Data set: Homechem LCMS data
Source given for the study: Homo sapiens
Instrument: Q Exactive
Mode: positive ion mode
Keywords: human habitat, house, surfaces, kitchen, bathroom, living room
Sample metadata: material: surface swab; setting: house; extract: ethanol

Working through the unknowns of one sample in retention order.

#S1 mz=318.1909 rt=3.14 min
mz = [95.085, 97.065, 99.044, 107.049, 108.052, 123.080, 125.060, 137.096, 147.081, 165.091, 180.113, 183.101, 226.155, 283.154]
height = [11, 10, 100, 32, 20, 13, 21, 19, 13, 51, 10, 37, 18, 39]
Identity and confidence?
Ion C15H28NO6+, likely [M+NH4]+ of C15H24O6; structure open.
Fragment ions: 95.085 = C7H11+; 97.065 = C6H9O+; 99.044 = C5H7O2+; 107.049 = C7H7O+; 125.060 = C7H9O2+ (C8H19NO4 lost); 137.096 = C9H13O+ (C6H15NO5 lost); 147.081 = C10H11O+ (C5H17NO5 lost); 165.091 = C10H13O2+ (C5H15NO4 lost); 183.101 = C10H15O3+ (C5H13NO3 lost); 283.154 = C15H23O5+ (H2O + NH3 lost)

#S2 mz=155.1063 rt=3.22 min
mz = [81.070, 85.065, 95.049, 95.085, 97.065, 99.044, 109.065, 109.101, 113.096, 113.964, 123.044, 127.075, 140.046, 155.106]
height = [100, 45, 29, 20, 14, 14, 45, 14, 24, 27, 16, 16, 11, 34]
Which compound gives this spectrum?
Ion C9H15O2+, likely [M+H]+ of C9H14O2; structure open.
Fragment ions: 81.070 = C6H9+ (C3H6O2 lost); 85.065 = C5H9O+ (C4H6O lost); 95.049 = C6H7O+ (C3H8O lost); 95.085 = C7H11+ (C2H4O2 lost); 97.065 = C6H9O+ (C3H6O lost); 99.044 = C5H7O2+ (C4H8 lost); 109.065 = C7H9O+ (C2H6O lost); 109.101 = C8H13+ (CH2O2 lost); 113.096 = C7H13O+ (C2H2O lost); 127.075 = C7H11O2+ (C2H4 lost); 155.106 = C9H15O2+ precursor

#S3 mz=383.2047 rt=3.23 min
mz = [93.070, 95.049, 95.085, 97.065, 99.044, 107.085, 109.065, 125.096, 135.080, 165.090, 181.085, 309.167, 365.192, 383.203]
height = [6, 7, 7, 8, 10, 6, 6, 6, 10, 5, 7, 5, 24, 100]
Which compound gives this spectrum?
Best ion formula, uncertain: C18H32NaO7+. This scan alone may not settle the call.
Fragment ions: 93.070 = C7H9+; 95.049 = C6H7O+; 95.085 = C7H11+; 97.065 = C6H9O+; 99.044 = C5H7O2+; 107.085 = C8H11+; 109.065 = C7H9O+; 165.090 = C10H13O2+; 181.085 = C10H13O3+; 309.167 = C15H26NaO5+ (C3H6O2 lost); 365.192 = C18H30NaO6+ (H2O lost); 383.203 = C18H32NaO7+ precursor

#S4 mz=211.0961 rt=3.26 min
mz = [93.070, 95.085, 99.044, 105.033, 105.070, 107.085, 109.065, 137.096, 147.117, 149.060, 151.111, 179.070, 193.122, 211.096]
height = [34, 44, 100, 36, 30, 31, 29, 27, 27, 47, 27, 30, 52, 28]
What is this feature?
Tentatively 2-(2-Hydroxyethoxy)ethyl benzoate, O=C(OCCOCCO)c1ccccc1 (C11H14O4, [M+H]+). Class: Benzene and substituted derivatives.
Fragment ions: 93.070 = C7H9+ (C4H6O4 lost); 95.085 = C7H11+ (C4H4O4 lost); 99.044 = C5H7O2+ (C6H8O2 lost); 105.033 = C7H5O+ (C4H10O3 lost); 105.070 = C8H9+ (C3H6O4 lost); 107.085 = C8H11+ (C3H4O4 lost); 109.065 = C7H9O+ (C4H6O3 lost); 137.096 = C9H13O+ (C2H2O3 lost); 149.060 = C9H9O2+ (C2H6O2 lost); 179.070 = C10H11O3+ (CH4O lost); 211.096 = C11H15O4+ precursor
Structure candidates for C11H14O4 [M+H]+, most likely first: 2-(2-Hydroxyethoxy)ethyl benzoate, O=C(OCCOCCO)c1ccccc1 0.52; other 0.48

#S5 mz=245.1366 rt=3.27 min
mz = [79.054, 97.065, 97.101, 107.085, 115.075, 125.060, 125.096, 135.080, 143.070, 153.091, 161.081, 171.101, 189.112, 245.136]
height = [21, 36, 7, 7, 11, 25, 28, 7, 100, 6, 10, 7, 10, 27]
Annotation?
Best ion formula, uncertain: C12H21O5+. Another ion of the same compound would help confirm this.
Fragment ions: 79.054 = C6H7+ (C6H14O5 lost); 97.065 = C6H9O+ (C6H12O4 lost); 97.101 = C7H13+ (C5H8O5 lost); 107.085 = C8H11+ (C4H10O5 lost); 115.075 = C6H11O2+ (C6H10O3 lost); 125.060 = C7H9O2+ (C5H12O3 lost); 143.070 = C7H11O3+ (C5H10O2 lost); 153.091 = C9H13O2+ (C3H8O3 lost); 161.081 = C7H13O4+ (C5H8O lost); 171.101 = C9H15O3+ (C3H6O2 lost); 189.112 = C9H17O4+ (C3H4O lost); 245.136 = C12H21O5+ precursor

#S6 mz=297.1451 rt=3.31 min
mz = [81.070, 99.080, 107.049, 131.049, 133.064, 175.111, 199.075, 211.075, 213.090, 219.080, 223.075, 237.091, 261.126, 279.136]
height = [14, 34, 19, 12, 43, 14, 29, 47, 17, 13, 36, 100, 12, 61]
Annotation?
Small ions: 99.080 C6H11O+, 81.070 C6H9+.

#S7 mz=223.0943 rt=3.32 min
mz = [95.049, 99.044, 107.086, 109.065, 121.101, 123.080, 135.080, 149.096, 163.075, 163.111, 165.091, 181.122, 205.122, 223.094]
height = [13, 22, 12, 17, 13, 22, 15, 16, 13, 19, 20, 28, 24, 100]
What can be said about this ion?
Ion C10H16NaO4+, likely [M+Na]+ of C10H16O4; structure open. This scan alone may not settle the call.
Fragment ions: 95.049 = C6H7O+ (C4H9NaO3 lost); 99.044 = C5H7O2+ (C5H9NaO2 lost); 107.086 = C8H11+ (C2H5NaO4 lost); 109.065 = C7H9O+ (C3H7NaO3 lost); 149.096 = C10H13O+ (H3NaO3 lost); 163.075 = C10H11O2+ (H5NaO2 lost); 165.091 = C10H13O2+ (H3NaO2 lost); 223.094 = C10H16NaO4+ precursor

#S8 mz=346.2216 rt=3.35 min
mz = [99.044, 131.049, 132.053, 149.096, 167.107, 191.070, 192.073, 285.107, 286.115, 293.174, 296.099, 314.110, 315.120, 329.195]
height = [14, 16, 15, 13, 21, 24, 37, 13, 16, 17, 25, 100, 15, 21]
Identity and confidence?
Ion C17H32NO6+, likely [M+NH4]+ of C17H28O6; structure open. Much of the strong signal is not assigned to this ion.

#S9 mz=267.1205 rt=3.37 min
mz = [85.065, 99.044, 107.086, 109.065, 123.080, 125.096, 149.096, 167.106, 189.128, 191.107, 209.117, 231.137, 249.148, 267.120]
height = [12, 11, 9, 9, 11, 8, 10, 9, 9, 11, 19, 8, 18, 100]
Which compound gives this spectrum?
Ion C12H20NaO5+, likely [M+Na]+ of C12H20O5; structure open.
Fragment ions: 85.065 = C5H9O+ (C7H11NaO4 lost); 99.044 = C5H7O2+ (C7H13NaO3 lost); 107.086 = C8H11+ (C4H9NaO5 lost); 109.065 = C7H9O+ (C5H11NaO4 lost); 149.096 = C10H13O+ (C2H7NaO4 lost); 167.106 = C10H15O2+ (C2H5NaO3 lost); 191.107 = C12H15O2+ (H5NaO3 lost); 209.117 = C12H17O3+ (H3NaO2 lost); 267.120 = C12H20NaO5+ precursor

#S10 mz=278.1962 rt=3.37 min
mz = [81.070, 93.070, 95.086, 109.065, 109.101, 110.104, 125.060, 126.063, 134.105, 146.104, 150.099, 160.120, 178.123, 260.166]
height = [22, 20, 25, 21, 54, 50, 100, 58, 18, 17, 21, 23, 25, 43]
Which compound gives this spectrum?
Best ion formula, uncertain: C13H28NO5+. This scan alone may not settle the call.
Fragment ions: 81.070 = C6H9+ (C7H19NO5 lost); 93.070 = C7H9+ (C6H19NO5 lost); 95.086 = C7H11+ (C6H17NO5 lost); 109.065 = C7H9O+ (C6H19NO4 lost); 109.101 = C8H13+ (C5H15NO5 lost); 125.060 = C7H9O2+ (C6H19NO3 lost); 178.123 = C11H16NO+ (C2H12O4 lost)

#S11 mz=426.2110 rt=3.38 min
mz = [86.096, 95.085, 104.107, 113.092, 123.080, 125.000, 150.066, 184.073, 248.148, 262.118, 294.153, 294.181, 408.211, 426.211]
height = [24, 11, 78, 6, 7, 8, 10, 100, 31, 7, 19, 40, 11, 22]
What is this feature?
Small ions: 104.107 C5H14NO+, 95.085 C7H11+, 86.096 C5H12N+. Possible markers: 104.107 (choline).

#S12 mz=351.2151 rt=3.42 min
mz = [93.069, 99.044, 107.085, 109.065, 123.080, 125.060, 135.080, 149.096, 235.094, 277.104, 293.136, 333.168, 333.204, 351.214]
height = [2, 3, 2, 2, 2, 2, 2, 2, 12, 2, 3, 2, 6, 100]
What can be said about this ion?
Best ion formula, uncertain: C18H32NaO5+.
Fragment ions: 93.069 = C7H9+; 99.044 = C5H7O2+; 107.085 = C8H11+; 109.065 = C7H9O+; 125.060 = C7H9O2+; 149.096 = C10H13O+; 235.094 = C11H16NaO4+ (C7H16O lost); 293.136 = C14H22NaO5+ (C4H10 lost); 333.204 = C18H30NaO4+ (H2O lost); 351.214 = C18H32NaO5+ precursor

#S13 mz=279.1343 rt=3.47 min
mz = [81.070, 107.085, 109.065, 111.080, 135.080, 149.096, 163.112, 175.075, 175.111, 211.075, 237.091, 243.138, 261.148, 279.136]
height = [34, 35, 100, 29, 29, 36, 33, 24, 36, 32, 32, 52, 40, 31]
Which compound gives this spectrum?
Small ions: 163.112 C11H15O+, 149.096 C10H13O+, 109.065 C7H9O+, 107.085 C8H11+, 81.070 C6H9+.

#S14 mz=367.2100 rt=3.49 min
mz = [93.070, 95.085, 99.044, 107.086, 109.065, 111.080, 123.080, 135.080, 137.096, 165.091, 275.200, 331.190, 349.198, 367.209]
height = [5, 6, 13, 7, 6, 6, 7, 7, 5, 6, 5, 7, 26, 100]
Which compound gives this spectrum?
Best ion formula, uncertain: C18H32NaO6+.
Fragment ions: 93.070 = C7H9+; 95.085 = C7H11+; 99.044 = C5H7O2+; 107.086 = C8H11+; 109.065 = C7H9O+; 111.080 = C7H11O+; 137.096 = C9H13O+; 165.091 = C10H13O2+; 275.200 = C18H27O2+ (H5NaO4 lost); 349.198 = C18H30NaO5+ (H2O lost); 367.209 = C18H32NaO6+ precursor

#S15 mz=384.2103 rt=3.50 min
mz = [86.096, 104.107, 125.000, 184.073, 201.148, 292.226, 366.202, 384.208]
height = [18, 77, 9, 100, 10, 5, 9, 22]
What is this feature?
Small ions: 104.107 C5H14NO+, 86.096 C5H12N+. Possible markers: 104.107 (choline). Formula candidates: C18H30N3O6+ 0.14.

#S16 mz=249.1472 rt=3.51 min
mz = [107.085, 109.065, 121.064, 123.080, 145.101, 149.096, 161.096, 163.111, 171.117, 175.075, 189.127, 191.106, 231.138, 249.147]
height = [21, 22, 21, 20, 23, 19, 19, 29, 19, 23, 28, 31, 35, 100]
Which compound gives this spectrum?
Composition C15H21O3+; not identified further. This scan alone may not settle the call.
Fragment ions: 107.085 = C8H11+ (C7H10O3 lost); 109.065 = C7H9O+ (C8H12O2 lost); 121.064 = C8H9O+ (C7H12O2 lost); 145.101 = C11H13+ (C4H8O3 lost); 149.096 = C10H13O+ (C5H8O2 lost); 161.096 = C11H13O+ (C4H8O2 lost); 163.111 = C11H15O+ (C4H6O2 lost); 171.117 = C13H15+ (C2H6O3 lost); 175.075 = C11H11O2+ (C4H10O lost); 189.127 = C13H17O+ (C2H4O2 lost); 191.106 = C12H15O2+ (C3H6O lost); 231.138 = C15H19O2+ (H2O lost); 249.147 = C15H21O3+ precursor

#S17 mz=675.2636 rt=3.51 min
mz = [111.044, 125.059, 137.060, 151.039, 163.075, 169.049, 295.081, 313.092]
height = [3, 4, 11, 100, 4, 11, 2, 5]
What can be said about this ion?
Tentatively COc1cc(CC(CO)C(CO)Cc2ccc(OC3OC(COC(=O)c4ccc(O)c(OC)c4)C(O)C(O)C3O)c(OC)c2)ccc1O or a related isomer (C34H42O14, [M+H]+). Class: Lignan glycosides.
Fragment ions: 125.059 = C7H9O2+; 137.060 = C8H9O2+; 151.039 = C8H7O3+; 163.075 = C10H11O2+; 169.049 = C8H9O4+; 313.092 = C14H17O8+
Structure candidates for C34H42O14 [M+H]+, most likely first: COc1cc(CC(CO)C(CO)Cc2ccc(OC3OC(COC(=O)c4ccc(O)c(OC)c4)C(O)C(O)C3O)c(OC)c2)ccc1O 0.41; other 0.59

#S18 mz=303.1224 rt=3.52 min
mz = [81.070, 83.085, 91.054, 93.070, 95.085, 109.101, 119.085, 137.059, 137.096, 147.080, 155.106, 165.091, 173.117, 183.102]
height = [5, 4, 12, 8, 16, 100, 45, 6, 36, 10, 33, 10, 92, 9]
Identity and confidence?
Best ion formula, uncertain: C17H19O5+. This scan alone may not settle the call.
Fragment ions: 81.070 = C6H9+; 83.085 = C6H11+; 91.054 = C7H7+; 93.070 = C7H9+; 95.085 = C7H11+; 109.101 = C8H13+ (C9H6O5 lost); 119.085 = C9H11+ (C8H8O5 lost); 137.059 = C8H9O2+ (C9H10O3 lost); 137.096 = C9H13O+ (C8H6O4 lost); 147.080 = C10H11O+ (C7H8O4 lost); 155.106 = C9H15O2+ (C8H4O3 lost); 165.091 = C10H13O2+ (C7H6O3 lost); 183.102 = C10H15O3+ (C7H4O2 lost)

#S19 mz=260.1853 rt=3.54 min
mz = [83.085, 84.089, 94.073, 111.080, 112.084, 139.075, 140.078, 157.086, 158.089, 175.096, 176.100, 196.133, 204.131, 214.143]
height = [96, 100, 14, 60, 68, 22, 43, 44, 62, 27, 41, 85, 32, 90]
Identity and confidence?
Composition C13H26NO4+; not identified further.
Fragment ions: 83.085 = C6H11+ (C7H15NO4 lost); 111.080 = C7H11O+ (C6H15NO3 lost); 139.075 = C8H11O2+ (C5H15NO2 lost); 157.086 = C8H13O3+ (C5H13NO lost); 175.096 = C8H15O4+ (C5H11N lost); 196.133 = C11H18NO2+ (C2H8O2 lost); 214.143 = C11H20NO3+ (C2H6O lost)

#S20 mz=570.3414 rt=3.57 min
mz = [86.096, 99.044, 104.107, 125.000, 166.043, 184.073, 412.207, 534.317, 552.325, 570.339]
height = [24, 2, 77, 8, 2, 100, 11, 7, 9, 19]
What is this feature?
A weak lead: LPC 18:1;O3, C26H52NO10P, [M+H]+.
Fragment ions: 86.096 = C5H12N+; 104.107 = C5H14NO+; 125.000 = C2H6O4P+; 184.073 = C5H15NO4P+; 534.317 = C26H49NO8P+ (2 H2O lost); 570.339 = C26H53NO10P+ precursor

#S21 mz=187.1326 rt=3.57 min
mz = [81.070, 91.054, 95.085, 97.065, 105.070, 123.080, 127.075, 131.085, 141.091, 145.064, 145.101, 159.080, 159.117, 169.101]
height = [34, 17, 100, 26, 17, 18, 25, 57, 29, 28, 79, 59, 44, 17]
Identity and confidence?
Ion C10H19O3+, likely [M+H]+ of C10H18O3; structure open.

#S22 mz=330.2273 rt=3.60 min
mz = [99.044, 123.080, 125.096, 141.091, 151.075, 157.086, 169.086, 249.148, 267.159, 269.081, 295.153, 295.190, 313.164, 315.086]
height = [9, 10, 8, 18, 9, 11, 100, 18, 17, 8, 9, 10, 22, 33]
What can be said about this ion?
Ion C17H32NO5+, likely [M+NH4]+ of C17H28O5; structure open.
Fragment ions: 99.044 = C5H7O2+; 141.091 = C8H13O2+ (C9H19NO3 lost); 151.075 = C9H11O2+ (C8H21NO3 lost); 157.086 = C8H13O3+ (C9H19NO2 lost); 169.086 = C9H13O3+ (C8H19NO2 lost); 249.148 = C15H21O3+ (C2H11NO2 lost); 267.159 = C15H23O4+ (C2H9NO lost); 295.190 = C17H27O4+ (H2O + NH3 lost)

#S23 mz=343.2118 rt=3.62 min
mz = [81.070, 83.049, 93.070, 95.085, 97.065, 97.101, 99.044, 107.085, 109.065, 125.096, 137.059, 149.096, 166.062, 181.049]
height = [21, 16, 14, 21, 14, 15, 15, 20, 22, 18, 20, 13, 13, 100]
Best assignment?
Best ion formula, uncertain: C18H31O6+.
Fragment ions: 81.070 = C6H9+; 83.049 = C5H7O+; 93.070 = C7H9+; 95.085 = C7H11+; 97.065 = C6H9O+; 97.101 = C7H13+; 99.044 = C5H7O2+; 107.085 = C8H11+; 109.065 = C7H9O+; 137.059 = C8H9O2+; 149.096 = C10H13O+ (C8H18O5 lost); 166.062 = C9H10O3+•; 181.049 = C9H9O4+ (C9H22O2 lost)

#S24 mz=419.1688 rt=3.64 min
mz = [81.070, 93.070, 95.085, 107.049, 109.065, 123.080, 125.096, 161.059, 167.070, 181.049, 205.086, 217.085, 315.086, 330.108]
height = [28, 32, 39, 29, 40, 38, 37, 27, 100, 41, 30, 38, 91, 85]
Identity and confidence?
Tentatively syringaresinol, COc1cc(C2OCC3C(c4cc(OC)c(O)c(OC)c4)OCC23)cc(OC)c1O (C22H26O8, [M+H]+).
Fragment ions: 81.070 = C6H9+; 93.070 = C7H9+; 95.085 = C7H11+; 107.049 = C7H7O+; 109.065 = C7H9O+; 161.059 = C10H9O2+; 167.070 = C9H11O3+; 181.049 = C9H9O4+; 205.086 = C12H13O3+; 217.085 = C13H13O3+; 315.086 = C17H15O6+ (C5H12O2 lost); 330.108 = C18H18O6+•
Structure candidates for C22H26O8 [M+H]+, most likely first: syringaresinol, COc1cc(C2OCC3C(c4cc(OC)c(O)c(OC)c4)OCC23)cc(OC)c1O 0.52; other 0.48

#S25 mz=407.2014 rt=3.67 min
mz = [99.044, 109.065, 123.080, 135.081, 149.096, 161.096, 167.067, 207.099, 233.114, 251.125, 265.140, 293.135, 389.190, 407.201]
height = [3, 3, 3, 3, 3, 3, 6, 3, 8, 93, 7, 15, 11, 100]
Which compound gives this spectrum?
Best ion formula, uncertain: C20H32NaO7+. This scan alone may not settle the call.
Fragment ions: 167.067 = C7H12NaO3+; 233.114 = C12H18NaO3+ (C8H14O4 lost); 251.125 = C12H20NaO4+ (C8H12O3 lost); 265.140 = C13H22NaO4+ (C7H10O3 lost); 293.135 = C14H22NaO5+ (C6H10O2 lost); 407.201 = C20H32NaO7+ precursor

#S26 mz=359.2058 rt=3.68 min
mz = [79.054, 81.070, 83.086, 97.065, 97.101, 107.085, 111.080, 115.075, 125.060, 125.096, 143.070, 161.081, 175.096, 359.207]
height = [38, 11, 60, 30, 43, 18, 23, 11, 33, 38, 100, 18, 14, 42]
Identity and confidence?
Ion C18H31O7+, likely [M+H]+ of C18H30O7; structure open.
Fragment ions: 79.054 = C6H7+; 81.070 = C6H9+; 83.086 = C6H11+; 97.065 = C6H9O+; 97.101 = C7H13+; 107.085 = C8H11+; 111.080 = C7H11O+; 115.075 = C6H11O2+; 125.060 = C7H9O2+; 143.070 = C7H11O3+; 161.081 = C7H13O4+ (C11H18O3 lost); 175.096 = C8H15O4+ (C10H16O3 lost); 359.207 = C18H31O7+ precursor
Structure candidates for C18H30O7 [M+H]+, most likely first: 9-[(8-carboxyoctanoyl)oxy]-9-oxononanoic acid, O=C(O)CCCCCCCC(=O)OC(=O)CCCCCCCC(=O)O 0.13; other 0.87

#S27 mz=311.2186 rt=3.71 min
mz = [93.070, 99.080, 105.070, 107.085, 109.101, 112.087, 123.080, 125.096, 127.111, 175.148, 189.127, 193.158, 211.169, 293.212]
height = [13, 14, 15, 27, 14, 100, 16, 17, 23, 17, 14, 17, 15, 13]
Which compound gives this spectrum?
Best ion formula, uncertain: C16H32NaO4+. The call may need more than this one scan.
Fragment ions: 93.070 = C7H9+; 99.080 = C6H11O+; 105.070 = C8H9+; 107.085 = C8H11+; 109.101 = C8H13+; 127.111 = C8H15O+ (C8H17NaO3 lost); 175.148 = C13H19+ (C3H13NaO4 lost); 193.158 = C13H21O+ (C3H11NaO3 lost); 211.169 = C13H23O2+ (C3H9NaO2 lost)

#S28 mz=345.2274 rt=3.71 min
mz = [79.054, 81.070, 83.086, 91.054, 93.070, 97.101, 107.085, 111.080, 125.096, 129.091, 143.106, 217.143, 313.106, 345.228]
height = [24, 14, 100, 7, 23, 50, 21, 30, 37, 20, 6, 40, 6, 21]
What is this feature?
Best ion formula, uncertain: C18H33O6+.
Fragment ions: 79.054 = C6H7+; 81.070 = C6H9+; 83.086 = C6H11+; 91.054 = C7H7+; 93.070 = C7H9+; 97.101 = C7H13+; 107.085 = C8H11+; 111.080 = C7H11O+; 129.091 = C7H13O2+; 143.106 = C8H15O2+; 217.143 = C11H21O4+ (C7H12O2 lost); 345.228 = C18H33O6+ precursor

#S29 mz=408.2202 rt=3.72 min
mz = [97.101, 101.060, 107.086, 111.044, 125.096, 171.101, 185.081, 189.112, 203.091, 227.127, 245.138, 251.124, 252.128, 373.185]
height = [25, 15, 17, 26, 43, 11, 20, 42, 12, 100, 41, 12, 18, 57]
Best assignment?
Best ion formula, uncertain: C18H34NO9+.
Fragment ions: 97.101 = C7H13+; 101.060 = C5H9O2+; 107.086 = C8H11+; 111.044 = C6H7O2+; 171.101 = C9H15O3+; 185.081 = C9H13O4+; 189.112 = C9H17O4+; 203.091 = C9H15O5+; 227.127 = C12H19O4+ (C6H15NO5 lost); 245.138 = C12H21O5+ (C6H13NO4 lost); 373.185 = C18H29O8+ (H2O + NH3 lost)
